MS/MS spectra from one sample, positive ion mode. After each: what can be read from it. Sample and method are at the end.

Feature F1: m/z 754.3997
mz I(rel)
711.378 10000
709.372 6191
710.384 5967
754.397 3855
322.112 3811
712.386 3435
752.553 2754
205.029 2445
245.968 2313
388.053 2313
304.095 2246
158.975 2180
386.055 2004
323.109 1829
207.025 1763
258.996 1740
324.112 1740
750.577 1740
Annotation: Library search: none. Formula: undetermined. Precursor loses C2H2O to 712.386, CH3NO to 709.372. Elutes at 852 s.

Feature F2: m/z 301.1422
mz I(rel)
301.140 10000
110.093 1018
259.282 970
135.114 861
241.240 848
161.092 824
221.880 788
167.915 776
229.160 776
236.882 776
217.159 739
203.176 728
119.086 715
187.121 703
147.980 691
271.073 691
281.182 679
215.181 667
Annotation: Ion formula probably C13H21N2O6+. This spectrum alone may not be enough to confirm it. Elutes at 592 s.

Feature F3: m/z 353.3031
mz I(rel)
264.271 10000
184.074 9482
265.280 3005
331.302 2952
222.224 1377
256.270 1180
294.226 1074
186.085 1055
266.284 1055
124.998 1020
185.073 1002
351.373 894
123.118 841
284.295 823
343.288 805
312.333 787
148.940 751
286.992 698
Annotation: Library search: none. Formula: undetermined. Precursor loses C3H9N to 294.226. Small ions: 123.118 C9H15+. Elutes at 775 s.

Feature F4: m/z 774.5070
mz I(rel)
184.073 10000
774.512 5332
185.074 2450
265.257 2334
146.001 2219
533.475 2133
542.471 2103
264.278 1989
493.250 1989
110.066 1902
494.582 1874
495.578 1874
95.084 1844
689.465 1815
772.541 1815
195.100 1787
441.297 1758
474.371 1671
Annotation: Ion formula probably C44H73NO8P+. Elutes at 768 s.

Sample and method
Species: Streptococcus sp. C150
Instrument: maXis
Material: biofilm extract
Data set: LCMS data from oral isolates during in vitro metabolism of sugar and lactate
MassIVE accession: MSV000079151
